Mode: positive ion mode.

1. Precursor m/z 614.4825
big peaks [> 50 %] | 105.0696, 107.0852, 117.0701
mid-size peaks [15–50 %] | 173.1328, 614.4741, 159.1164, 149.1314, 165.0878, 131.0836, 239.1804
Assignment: By mass alone: 173.1328 C13H17+, 159.1164 C12H15+, 117.0701 C9H9+, 107.0852 C8H11+, 105.0696 C8H9+. Observed at 967 s.

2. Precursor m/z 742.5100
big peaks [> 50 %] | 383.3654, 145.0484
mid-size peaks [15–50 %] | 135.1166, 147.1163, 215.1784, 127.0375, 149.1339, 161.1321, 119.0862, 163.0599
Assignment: By mass alone: 161.1321 C12H17+, 147.1163 C11H15+, 135.1166 C10H15+, 119.0862 C9H11+. Observed at 968 s.

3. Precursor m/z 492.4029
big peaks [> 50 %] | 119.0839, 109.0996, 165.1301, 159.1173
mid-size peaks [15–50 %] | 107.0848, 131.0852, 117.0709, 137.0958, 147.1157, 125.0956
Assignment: By mass alone: 159.1173 C12H15+, 131.0852 C10H11+. Observed at 969 s.

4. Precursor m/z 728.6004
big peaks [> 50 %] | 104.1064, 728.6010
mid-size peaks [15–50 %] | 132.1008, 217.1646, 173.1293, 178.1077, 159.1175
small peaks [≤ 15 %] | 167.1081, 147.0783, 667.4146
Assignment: Tentative composition C42H82NO8+. Observed at 969 s.
Fragment ions: m/z 104.1064 C5H14NO+; m/z 132.1008 C6H14NO2+; m/z 159.1175 C12H15+; m/z 178.1077 C7H16NO4+; m/z 728.6010 precursor

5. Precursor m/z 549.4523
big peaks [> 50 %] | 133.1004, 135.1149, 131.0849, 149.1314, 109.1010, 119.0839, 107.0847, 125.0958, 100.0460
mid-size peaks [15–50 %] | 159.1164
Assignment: By mass alone: 159.1164 C12H15+, 131.0849 C10H11+, 109.1010 C8H13+. Observed at 970 s.

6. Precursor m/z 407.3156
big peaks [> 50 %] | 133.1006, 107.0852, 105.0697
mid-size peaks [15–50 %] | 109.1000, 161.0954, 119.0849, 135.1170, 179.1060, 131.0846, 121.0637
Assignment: Tentative composition C25H43O4+. Confidence 0.88. Observed at 972 s.
Fragment ions: m/z 105.0697 C8H9+; m/z 107.0852 C8H11+; m/z 109.1000 C8H13+; m/z 119.0849 C9H11+; m/z 121.0637 C8H9O+; m/z 131.0846 C10H11+; m/z 135.1170 C10H15+; m/z 161.0954 C11H13O+; m/z 179.1060 C11H15O2+

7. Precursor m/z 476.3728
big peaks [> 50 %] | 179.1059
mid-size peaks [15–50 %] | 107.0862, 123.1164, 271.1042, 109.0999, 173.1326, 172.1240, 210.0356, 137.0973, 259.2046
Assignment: By mass alone: 173.1326 C13H17+, 123.1164 C9H15+, 107.0862 C8H11+. Observed at 973 s.

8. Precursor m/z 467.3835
big peaks [> 50 %] | 119.0843, 105.0695, 107.0848, 109.1012, 161.1311, 137.0591, 133.1007
mid-size peaks [15–50 %] | 147.1138, 187.1473, 121.1014
Assignment: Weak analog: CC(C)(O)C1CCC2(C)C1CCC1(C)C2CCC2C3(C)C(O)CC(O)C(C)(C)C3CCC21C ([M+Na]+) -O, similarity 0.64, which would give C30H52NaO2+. Candidate ion formulas, none certain: C27H51N2O4+ (score 0.51, explains 84%). Under C27H51N2O4+: fragment formulas: 187.1473 C14H19+, 161.1311 C12H17+, 137.0591 C8H9O2+, 119.0843 C9H11+, 109.1012 C8H13+, 107.0848 C8H11+, 105.0695 C8H9+. Observed at 973 s.

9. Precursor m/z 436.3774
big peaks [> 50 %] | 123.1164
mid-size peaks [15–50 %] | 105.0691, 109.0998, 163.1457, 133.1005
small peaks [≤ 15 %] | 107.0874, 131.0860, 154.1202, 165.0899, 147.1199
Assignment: Tentative composition C27H50NO3+. Confidence 0.89. Observed at 973 s.
Candidates for C27H46O3 [M+NH4]+, with the chance of each: cholest-5-ene-3beta,7alpha,26-triol, CC(CO)CCCC(C)C1CCC2C3C(O)C=C4CC(O)CCC4(C)C3CCC12C: 22%; 7alpha,25-dihydroxycholesterol, CC(CCCC(C)(C)O)C1CCC2C3C(O)C=C4CC(O)CCC4(C)C3CCC12C: 10%; other: 68%
Fragment ions: m/z 105.0691 C8H9+; m/z 109.0998 C8H13+; m/z 123.1164 C9H15+; m/z 131.0860 C10H11+; m/z 165.0899 C10H13O2+

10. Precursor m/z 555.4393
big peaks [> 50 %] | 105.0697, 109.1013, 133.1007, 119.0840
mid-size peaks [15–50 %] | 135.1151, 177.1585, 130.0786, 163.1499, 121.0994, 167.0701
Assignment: Tentative composition C36H59O4+. A better scan would help confirm this. Confidence 0.86. Observed at 975 s.
Fragment ions: m/z 105.0697 C8H9+; m/z 109.1013 C8H13+; m/z 119.0840 C9H11+; m/z 135.1151 C10H15+; m/z 167.0701 C9H11O3+

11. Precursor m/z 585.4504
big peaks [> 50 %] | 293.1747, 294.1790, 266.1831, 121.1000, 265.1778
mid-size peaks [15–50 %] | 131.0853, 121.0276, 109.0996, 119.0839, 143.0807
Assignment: By mass alone: 131.0853 C10H11+. Observed at 976 s.

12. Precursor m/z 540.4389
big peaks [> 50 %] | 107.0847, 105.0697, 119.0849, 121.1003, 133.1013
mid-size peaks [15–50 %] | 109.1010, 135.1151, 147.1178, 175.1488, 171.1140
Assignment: By mass alone: 119.0849 C9H11+, 109.1010 C8H13+, 105.0697 C8H9+. Observed at 978 s.

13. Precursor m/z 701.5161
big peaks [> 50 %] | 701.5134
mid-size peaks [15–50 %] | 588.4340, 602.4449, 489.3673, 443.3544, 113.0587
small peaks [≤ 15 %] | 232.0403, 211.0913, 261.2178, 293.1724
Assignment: Unassigned. Observed at 978 s.

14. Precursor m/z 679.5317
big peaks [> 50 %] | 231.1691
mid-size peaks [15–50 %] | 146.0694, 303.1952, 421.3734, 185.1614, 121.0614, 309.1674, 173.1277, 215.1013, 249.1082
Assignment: Unassigned. Observed at 979 s.

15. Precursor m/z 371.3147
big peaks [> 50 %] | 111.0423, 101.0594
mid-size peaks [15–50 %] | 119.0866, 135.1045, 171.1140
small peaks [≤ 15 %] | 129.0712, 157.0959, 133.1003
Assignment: Candidate ion formulas, none certain: C22H43O4+ (score 0.70, explains 50%). The first would be C22H42O4 as [M+H]+. Under C22H43O4+: fragment formulas: 111.0423 C6H7O2+, 101.0594 C5H9O2+. Observed at 979 s.

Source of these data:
Sample origin: Oldenlandia diffusa
Mass spectrometer: 6545 Q-TOF LC/MS
Preparation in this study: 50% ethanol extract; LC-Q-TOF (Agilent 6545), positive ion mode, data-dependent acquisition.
Sample: material: herbal medicine (traditional Chinese medicine) extract; extract: 50% ethanol
Dataset: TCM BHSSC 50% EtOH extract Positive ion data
